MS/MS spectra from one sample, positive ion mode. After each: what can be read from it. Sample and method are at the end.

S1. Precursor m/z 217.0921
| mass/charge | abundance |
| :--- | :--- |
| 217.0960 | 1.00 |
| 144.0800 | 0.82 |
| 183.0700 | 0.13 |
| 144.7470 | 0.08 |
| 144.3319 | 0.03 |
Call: Best ion formula, uncertain: C10H14N2NaO2+. This scan alone may not settle the call. (p = 0.68). RT = 115 s

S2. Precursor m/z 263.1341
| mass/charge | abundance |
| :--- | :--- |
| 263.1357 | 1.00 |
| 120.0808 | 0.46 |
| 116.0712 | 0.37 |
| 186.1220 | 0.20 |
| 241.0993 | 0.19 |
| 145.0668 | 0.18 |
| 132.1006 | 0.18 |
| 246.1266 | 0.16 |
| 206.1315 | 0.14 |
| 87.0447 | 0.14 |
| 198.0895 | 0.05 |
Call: By mass alone: 116.0712 C5H10NO2+, 87.0447 C4H7O2+. Formula: undetermined. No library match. RT = 142 s

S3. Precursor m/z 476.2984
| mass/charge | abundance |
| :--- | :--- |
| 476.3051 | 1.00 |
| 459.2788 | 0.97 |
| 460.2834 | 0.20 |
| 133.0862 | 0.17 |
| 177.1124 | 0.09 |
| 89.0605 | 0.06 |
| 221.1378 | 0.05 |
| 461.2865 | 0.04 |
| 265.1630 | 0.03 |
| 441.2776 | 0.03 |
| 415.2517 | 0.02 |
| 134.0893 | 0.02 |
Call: By mass alone: 89.0605 C4H9O2+. Tentative formulas, best first: C27H42NO6+ (score 0.38, explains 85%). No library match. RT = 161 s

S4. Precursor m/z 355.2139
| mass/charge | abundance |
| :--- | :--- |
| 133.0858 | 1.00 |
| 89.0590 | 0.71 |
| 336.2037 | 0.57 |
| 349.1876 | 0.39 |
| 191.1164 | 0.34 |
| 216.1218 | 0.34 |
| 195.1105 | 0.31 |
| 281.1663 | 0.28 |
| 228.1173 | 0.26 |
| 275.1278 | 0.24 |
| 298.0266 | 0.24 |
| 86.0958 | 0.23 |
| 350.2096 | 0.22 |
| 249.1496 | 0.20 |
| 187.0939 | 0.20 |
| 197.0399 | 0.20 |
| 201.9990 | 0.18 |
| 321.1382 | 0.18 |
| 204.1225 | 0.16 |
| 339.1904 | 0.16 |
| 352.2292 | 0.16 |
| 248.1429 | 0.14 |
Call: By mass alone: 89.0590 C4H9O2+, 86.0958 C5H12N+. Commonly read as 89.0590 (polyethylene glycol unit), 86.0958 (leucine or isoleucine immonium), though other structures fit. Formula: undetermined. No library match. RT = 180 s

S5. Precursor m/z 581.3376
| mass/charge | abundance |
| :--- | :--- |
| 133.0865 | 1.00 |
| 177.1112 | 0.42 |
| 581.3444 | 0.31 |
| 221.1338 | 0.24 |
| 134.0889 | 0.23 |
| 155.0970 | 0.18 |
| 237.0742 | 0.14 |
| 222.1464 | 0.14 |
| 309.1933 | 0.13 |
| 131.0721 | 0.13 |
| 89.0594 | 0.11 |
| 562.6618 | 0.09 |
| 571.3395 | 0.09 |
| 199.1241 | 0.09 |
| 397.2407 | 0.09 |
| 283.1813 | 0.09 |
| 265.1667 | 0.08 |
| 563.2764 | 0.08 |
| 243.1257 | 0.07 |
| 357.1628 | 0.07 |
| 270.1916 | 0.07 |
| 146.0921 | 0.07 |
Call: Best ion formula, uncertain: C26H54NaO10S+. The call may need more than this one scan. (p = 0.62). RT = 214 s.
Fragment ions: 89.0594: C4H9O2+; 133.0865: C6H13O3+; 177.1112: C8H17O4+; 265.1667: C12H25O6+; 309.1933: C14H29O7+; 397.2407: C18H37O9+
Candidates for C26H54O10S [M+Na]+, with the chance of each: 0.35 CCCCCCCCCCCCCCOCCOCCOCCOCCOCCOCCOS(=O)(=O)O; 0.65 not listed

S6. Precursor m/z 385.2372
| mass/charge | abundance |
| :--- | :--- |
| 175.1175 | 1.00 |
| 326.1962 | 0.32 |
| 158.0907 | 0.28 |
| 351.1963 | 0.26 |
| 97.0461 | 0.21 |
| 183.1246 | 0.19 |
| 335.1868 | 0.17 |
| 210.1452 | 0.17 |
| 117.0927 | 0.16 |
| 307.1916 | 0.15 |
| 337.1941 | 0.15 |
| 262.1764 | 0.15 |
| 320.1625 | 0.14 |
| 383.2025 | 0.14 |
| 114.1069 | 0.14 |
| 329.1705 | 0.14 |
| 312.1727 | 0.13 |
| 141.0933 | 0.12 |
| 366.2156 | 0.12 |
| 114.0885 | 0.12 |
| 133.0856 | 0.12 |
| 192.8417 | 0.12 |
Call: Precursor loses C6H6 to 307.1916. By mass alone: 117.0927 C6H13O2+. Formula: undetermined. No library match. RT = 215 s

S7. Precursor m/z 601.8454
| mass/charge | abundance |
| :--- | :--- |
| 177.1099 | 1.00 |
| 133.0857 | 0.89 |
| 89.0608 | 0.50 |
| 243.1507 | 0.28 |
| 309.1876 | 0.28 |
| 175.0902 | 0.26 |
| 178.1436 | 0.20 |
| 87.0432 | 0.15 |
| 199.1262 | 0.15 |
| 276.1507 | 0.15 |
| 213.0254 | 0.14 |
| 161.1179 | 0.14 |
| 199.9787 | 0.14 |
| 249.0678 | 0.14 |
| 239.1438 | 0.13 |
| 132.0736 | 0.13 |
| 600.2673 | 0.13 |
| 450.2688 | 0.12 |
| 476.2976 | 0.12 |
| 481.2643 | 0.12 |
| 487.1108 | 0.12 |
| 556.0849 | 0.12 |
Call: By mass alone: 89.0608 C4H9O2+, 87.0432 C4H7O2+. Commonly read as 89.0608 (polyethylene glycol unit), though other structures fit. Formula: undetermined. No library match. RT = 217 s

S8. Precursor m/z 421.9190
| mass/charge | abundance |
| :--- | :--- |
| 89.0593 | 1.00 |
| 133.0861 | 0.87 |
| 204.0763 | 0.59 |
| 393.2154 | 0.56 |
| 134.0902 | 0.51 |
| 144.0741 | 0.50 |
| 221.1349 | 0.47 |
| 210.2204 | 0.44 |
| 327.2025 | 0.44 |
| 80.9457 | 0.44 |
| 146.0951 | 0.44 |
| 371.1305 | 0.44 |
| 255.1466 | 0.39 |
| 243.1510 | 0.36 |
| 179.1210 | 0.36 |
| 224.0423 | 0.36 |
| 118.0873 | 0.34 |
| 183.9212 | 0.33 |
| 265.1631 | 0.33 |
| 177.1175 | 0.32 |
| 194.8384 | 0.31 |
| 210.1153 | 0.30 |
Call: By mass alone: 118.0873 C5H12NO2+, 89.0593 C4H9O2+. Commonly read as 89.0593 (polyethylene glycol unit), though other structures fit. Tentative formulas, best first: C10H14BrKN3O4S2+ (score 0.27, explains 43%). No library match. RT = 217 s

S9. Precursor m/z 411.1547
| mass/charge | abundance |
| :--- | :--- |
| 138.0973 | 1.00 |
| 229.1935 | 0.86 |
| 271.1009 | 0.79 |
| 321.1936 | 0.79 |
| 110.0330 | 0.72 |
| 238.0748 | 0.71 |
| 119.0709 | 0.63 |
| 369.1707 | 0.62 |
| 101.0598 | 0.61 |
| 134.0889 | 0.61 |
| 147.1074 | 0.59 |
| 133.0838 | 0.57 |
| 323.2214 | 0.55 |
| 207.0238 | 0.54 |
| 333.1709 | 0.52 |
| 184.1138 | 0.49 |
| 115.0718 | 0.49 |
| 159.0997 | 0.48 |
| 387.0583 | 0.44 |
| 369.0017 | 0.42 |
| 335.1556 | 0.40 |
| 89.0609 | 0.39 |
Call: By mass alone: 110.0330 C4H4N3O+, 89.0609 C4H9O2+. Commonly read as 89.0609 (polyethylene glycol unit), though other structures fit. Formula: undetermined. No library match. RT = 247 s

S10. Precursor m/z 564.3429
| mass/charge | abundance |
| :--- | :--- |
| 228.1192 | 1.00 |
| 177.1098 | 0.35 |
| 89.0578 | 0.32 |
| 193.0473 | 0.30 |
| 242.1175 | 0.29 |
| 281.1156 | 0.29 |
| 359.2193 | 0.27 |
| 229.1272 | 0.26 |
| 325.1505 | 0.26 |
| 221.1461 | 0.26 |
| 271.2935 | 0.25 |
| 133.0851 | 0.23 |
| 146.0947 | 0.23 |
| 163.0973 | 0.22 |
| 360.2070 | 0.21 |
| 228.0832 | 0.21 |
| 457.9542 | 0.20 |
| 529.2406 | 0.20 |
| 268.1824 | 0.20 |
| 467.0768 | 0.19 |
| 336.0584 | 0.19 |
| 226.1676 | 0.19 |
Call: By mass alone: 89.0578 C4H9O2+. Commonly read as 89.0578 (polyethylene glycol unit), though other structures fit. Formula: undetermined. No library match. RT = 257 s

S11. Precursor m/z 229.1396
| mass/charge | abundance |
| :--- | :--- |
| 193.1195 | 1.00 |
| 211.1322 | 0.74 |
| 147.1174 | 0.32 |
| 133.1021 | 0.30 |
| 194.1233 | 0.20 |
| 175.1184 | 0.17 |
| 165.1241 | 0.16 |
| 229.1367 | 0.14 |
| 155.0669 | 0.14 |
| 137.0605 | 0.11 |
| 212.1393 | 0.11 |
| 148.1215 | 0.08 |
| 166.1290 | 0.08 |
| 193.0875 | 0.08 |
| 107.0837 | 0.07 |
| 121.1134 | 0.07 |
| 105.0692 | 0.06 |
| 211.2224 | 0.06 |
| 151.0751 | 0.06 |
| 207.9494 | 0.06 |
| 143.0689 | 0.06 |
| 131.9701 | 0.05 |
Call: Precursor loses 2 H2O to 193.1195, CH2O2 + H2O to 165.1241. Formula: undetermined. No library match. RT = 281 s

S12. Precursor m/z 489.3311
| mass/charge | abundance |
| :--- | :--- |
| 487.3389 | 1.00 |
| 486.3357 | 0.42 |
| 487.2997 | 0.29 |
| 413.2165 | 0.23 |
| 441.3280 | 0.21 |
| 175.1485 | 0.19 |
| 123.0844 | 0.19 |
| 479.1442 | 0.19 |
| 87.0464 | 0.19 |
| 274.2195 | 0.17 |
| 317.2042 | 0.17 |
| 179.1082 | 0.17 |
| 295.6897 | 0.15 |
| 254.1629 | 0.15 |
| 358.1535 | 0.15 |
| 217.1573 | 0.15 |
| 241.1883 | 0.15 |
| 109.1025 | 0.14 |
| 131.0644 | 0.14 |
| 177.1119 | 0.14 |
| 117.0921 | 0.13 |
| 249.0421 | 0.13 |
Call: Precursor loses CH4S to 441.3280. By mass alone: 109.1025 C8H13+. Formula: undetermined. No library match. RT = 336 s

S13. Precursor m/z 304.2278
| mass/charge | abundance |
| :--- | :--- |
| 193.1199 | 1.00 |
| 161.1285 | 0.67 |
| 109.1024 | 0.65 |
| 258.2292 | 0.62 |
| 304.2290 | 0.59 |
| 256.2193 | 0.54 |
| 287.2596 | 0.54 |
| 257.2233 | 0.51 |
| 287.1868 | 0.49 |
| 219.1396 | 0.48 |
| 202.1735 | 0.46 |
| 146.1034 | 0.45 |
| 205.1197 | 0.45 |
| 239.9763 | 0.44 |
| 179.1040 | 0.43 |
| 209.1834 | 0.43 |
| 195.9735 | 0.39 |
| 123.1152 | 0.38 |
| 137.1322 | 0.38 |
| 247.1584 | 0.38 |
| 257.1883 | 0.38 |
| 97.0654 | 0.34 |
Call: Best ion formula, uncertain: C19H30NO2+. RT = 336 s

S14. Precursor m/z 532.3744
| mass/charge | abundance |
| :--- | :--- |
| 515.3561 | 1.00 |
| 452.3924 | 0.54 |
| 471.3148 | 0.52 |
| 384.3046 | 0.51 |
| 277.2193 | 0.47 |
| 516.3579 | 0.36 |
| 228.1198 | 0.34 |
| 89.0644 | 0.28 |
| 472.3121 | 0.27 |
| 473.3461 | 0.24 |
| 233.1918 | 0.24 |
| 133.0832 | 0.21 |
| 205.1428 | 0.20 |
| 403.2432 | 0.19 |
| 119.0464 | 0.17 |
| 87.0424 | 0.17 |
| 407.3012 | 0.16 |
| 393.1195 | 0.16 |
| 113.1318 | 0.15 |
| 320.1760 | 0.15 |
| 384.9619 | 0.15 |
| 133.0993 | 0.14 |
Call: By mass alone: 113.1318 C8H17+, 87.0424 C4H7O2+. Formula: undetermined. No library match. RT = 371 s

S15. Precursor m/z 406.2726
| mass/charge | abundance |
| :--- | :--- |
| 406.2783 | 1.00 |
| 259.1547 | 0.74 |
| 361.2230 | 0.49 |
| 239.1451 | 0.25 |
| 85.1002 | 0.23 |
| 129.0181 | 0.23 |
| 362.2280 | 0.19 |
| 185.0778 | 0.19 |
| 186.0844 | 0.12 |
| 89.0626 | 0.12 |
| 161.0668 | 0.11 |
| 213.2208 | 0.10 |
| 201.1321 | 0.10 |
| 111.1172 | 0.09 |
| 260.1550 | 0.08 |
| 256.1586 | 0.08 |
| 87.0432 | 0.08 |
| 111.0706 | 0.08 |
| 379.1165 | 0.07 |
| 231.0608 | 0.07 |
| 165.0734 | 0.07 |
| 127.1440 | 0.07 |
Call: By mass alone: 111.1172 C8H15+, 87.0432 C4H7O2+, 85.1002 C6H13+. Formula: undetermined. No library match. RT = 382 s

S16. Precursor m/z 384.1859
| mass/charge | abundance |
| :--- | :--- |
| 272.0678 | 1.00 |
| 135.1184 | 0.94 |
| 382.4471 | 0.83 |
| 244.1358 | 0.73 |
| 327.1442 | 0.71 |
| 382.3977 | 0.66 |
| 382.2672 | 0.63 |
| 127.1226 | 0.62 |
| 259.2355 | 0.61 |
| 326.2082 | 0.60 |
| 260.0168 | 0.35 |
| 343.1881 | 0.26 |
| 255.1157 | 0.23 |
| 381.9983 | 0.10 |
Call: By mass alone: 135.1184 C10H15+, 127.1226 C7H15N2+. Formula: undetermined. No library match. RT = 442 s

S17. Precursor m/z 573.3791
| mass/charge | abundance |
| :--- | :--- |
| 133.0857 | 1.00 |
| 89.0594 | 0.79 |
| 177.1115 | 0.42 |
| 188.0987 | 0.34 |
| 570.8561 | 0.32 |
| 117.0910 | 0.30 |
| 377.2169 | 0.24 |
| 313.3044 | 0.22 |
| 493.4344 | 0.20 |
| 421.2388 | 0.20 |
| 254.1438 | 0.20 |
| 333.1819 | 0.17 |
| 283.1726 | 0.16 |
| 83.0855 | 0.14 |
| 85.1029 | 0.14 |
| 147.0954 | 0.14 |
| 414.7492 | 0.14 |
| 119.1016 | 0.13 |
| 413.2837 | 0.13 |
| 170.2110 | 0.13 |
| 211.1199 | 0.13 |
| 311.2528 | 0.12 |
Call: By mass alone: 89.0594 C4H9O2+, 85.1029 C6H13+, 83.0855 C6H11+. Commonly read as 89.0594 (polyethylene glycol unit), though other structures fit. Formula: undetermined. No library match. RT = 461 s

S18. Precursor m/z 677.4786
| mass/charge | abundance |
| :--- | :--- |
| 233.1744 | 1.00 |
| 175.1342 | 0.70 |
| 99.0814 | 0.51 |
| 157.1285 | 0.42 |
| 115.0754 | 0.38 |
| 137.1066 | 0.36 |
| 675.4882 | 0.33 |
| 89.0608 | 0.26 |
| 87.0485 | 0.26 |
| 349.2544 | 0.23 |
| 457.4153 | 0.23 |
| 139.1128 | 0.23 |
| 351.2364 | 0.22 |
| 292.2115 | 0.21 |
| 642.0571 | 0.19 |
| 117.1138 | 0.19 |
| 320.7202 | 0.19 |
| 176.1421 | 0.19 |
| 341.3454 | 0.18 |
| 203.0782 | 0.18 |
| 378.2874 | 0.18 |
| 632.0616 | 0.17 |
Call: By mass alone: 117.1138 C4H13N4+, 89.0608 C4H9O2+. Commonly read as 89.0608 (polyethylene glycol unit), though other structures fit. Formula: undetermined. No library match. RT = 494 s

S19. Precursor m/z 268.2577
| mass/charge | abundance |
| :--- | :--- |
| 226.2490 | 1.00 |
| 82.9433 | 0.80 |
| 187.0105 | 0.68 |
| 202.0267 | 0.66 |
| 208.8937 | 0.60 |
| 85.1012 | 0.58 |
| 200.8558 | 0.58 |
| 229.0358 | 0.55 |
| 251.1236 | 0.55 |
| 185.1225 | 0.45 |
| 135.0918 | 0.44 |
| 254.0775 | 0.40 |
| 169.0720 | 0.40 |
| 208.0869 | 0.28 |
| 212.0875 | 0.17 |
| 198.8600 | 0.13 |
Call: Precursor loses C2H2O to 226.2490. Formula: undetermined. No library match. RT = 596 s

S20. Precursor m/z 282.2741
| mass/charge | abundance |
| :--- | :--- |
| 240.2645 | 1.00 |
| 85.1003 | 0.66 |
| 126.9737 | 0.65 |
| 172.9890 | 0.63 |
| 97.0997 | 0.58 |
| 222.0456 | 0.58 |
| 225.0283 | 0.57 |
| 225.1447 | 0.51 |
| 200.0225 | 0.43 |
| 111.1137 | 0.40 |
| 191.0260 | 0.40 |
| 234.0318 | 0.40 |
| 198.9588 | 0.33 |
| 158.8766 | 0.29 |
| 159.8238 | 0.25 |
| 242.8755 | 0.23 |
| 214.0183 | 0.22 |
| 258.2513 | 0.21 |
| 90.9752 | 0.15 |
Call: Precursor loses C2H2O to 240.2645. Formula: undetermined. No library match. RT = 597 s

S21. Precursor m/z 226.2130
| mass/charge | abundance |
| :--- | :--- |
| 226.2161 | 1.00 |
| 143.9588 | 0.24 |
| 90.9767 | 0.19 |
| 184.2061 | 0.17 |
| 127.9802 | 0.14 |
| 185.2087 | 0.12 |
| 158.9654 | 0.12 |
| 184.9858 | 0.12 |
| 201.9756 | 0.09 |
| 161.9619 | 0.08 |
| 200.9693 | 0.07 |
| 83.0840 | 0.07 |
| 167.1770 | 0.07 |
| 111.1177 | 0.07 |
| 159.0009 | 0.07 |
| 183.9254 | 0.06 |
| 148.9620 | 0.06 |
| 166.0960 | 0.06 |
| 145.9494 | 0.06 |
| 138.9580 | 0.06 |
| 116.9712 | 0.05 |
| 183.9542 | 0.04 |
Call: By mass alone: 83.0840 C6H11+. Formula: undetermined. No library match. RT = 597 s

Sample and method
Organism or sample type: Homo sapiens
MS platform: maXis
Preparation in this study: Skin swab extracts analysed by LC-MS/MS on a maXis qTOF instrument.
Material: skin swab extract
Data set: skin swabs
Tags: skin swabs, lesions
